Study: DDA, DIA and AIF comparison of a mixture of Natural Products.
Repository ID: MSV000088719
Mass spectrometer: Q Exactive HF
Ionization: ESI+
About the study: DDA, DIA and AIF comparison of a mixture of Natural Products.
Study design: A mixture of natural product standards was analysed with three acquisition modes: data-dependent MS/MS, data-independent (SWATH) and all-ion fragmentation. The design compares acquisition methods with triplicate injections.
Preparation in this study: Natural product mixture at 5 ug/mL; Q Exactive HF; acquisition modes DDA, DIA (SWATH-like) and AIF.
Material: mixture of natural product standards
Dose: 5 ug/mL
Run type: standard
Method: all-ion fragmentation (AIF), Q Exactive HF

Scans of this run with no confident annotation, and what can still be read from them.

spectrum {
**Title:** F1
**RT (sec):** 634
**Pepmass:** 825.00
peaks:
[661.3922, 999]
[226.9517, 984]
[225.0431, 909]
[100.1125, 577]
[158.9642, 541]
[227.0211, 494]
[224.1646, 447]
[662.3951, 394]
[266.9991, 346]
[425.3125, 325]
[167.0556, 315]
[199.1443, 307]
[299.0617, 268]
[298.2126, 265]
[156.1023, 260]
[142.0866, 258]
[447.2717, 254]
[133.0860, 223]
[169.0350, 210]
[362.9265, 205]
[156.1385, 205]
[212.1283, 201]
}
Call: By mass alone: 156.1385 C9H18NO+, 156.1023 C8H14NO2+, 142.0866 C7H12NO2+, 133.0860 C6H13O3+, 100.1125 C6H14N+. No formula scored well. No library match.

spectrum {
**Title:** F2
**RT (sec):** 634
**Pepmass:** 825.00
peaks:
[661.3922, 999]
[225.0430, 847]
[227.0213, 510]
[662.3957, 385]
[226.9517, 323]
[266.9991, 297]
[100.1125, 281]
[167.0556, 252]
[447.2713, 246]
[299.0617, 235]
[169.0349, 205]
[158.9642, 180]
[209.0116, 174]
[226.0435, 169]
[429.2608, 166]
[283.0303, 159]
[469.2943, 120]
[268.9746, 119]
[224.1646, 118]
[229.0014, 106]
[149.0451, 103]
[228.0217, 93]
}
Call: By mass alone: 149.0451 C5H9O5+, 100.1125 C6H14N+. No formula scored well. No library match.

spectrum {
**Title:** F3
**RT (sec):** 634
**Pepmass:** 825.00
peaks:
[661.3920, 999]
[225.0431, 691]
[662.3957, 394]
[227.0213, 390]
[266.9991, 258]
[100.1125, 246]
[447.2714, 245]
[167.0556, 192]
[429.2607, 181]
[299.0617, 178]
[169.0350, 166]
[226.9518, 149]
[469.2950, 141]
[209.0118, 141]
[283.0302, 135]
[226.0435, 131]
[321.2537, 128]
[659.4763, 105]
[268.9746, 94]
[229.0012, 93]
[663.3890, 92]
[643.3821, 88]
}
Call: By mass alone: 100.1125 C6H14N+. No formula scored well. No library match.
